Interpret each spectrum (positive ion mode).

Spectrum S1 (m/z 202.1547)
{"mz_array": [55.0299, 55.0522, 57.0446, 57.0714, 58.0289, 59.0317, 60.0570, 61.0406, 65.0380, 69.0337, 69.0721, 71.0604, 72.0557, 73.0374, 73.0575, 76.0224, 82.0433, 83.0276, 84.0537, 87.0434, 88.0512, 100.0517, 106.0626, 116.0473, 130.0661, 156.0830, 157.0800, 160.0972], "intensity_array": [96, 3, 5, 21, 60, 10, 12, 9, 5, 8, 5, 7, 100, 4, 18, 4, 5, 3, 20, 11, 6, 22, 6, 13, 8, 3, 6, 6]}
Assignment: [M+H]+ of C9H19N3O2; best candidate, uncertain: hexyl 2-(diaminomethylideneamino)acetate, CCCCCCOC(=O)CN=C(N)N. Observed at 1.2 min.
Peaks: 55.0299 C2H3N2+ | 57.0446 C2H5N2+ | 58.0289 C2H4NO+ | 65.0380 C5H5+ | 69.0337 C4H5O+ | 71.0604 C3H7N2+ | 87.0434 C4H7O2+
Chance of each structure for C9H19N3O2 [M+H]+: hexyl 2-(diaminomethylideneamino)acetate, CCCCCCOC(=O)CN=C(N)N, p=0.50 | none of these, p=0.50

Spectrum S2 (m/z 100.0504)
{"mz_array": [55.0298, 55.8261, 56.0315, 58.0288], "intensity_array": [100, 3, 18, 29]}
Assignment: Composition C3H6N3O+; not identified further. Possibly formed in the source. Observed at 1.3 min.
Peaks: 55.0298 C2H3N2+ (CH3NO lost) | 58.0288 C2H4NO+ (CH2N2 lost)

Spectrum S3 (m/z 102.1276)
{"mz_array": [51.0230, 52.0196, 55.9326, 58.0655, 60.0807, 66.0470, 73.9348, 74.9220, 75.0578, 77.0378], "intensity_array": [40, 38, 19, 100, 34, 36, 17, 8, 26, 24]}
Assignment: Ion C6H16N+, likely [M+H]+ of C6H15N; structure open. Observed at 1.5 min.

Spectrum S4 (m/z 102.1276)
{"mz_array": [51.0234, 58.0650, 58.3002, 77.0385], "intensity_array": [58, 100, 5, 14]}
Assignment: Ion C6H16N+, likely [M+H]+ of C6H15N; structure open. Class: Organonitrogen compounds. Observed at 1.5 min.
Peaks: 58.0650 C3H8N+ (C3H8 lost)
Chance of each structure: Triethylamine, CCN(CC)CC as [M+H]+, p=0.40 | trimethyl(propyl)azanium, CCC[N+](C)(C)C as [M]+, p=0.22 | N,N-dimethylbutylamine, CCCCN(C)C as [M+H]+, p=0.05 | diethyl(dimethyl)azanium, CC[N+](C)(C)CC as [M]+, p=0.04 | none of these, p=0.29

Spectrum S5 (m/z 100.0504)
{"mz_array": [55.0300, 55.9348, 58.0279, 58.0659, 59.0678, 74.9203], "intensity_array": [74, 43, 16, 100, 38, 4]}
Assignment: Ion C3H6N3O+, likely [M+H]+ of C3H5N3O; structure open. Some main peaks are unassigned, so the spectrum may be mixed. Observed at 1.8 min.

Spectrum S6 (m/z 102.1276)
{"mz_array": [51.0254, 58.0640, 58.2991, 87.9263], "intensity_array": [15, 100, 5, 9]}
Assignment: Ion C6H16N+, likely [M+H]+ of C6H15N; structure open. Observed at 1.9 min.
Peaks: 58.0640 C3H8N+ (C3H8 lost)
Chance of each structure for C6H15N [M+H]+: Triethylamine, CCN(CC)CC, p=0.38 | 1,3-Dimethylbutylamine, CC(C)CC(C)N, p=0.09 | 4-methylpentan-1-amine, CC(C)CCCN, p=0.09 | Dipropylamine, CCCNCCC, p=0.08 | N,N-dimethylbutylamine, CCCCN(C)C, p=0.07 | none of these, p=0.29

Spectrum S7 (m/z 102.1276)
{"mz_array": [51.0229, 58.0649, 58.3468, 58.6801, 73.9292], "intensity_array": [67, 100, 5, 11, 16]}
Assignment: Ion C6H16N+, likely [M+H]+ of C6H15N; structure open. Observed at 2.1 min.
Peaks: 58.0649 C3H8N+ (C3H8 lost)
Chance of each structure for C6H15N [M+H]+: Triethylamine, CCN(CC)CC, p=0.38 | 1,3-Dimethylbutylamine, CC(C)CC(C)N, p=0.11 | N,N-dimethylbutylamine, CCCCN(C)C, p=0.07 | none of these, p=0.44

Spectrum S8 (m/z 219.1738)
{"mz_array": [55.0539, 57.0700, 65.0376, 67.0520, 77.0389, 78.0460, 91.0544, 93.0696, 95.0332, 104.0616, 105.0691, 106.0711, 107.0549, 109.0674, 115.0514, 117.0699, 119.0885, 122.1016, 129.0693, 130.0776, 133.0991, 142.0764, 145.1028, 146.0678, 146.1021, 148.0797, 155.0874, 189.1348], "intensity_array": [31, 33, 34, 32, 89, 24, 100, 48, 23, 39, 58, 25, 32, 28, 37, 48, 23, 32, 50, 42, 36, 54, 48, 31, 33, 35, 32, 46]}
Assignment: Composition C15H23O+; not identified further. Some main peaks are unassigned, so the spectrum may be mixed. Observed at 2.2 min.

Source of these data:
Species named by the depositors: Marine sponges, algae and tunicates
Study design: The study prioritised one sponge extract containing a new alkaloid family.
Extract: n-BuOH partition of EtOH extract
Method: UPLC-QTOF MS/MS, Agilent 6545
Material: marine sponge n-BuOH extract
Project: Marine Specimens Lab
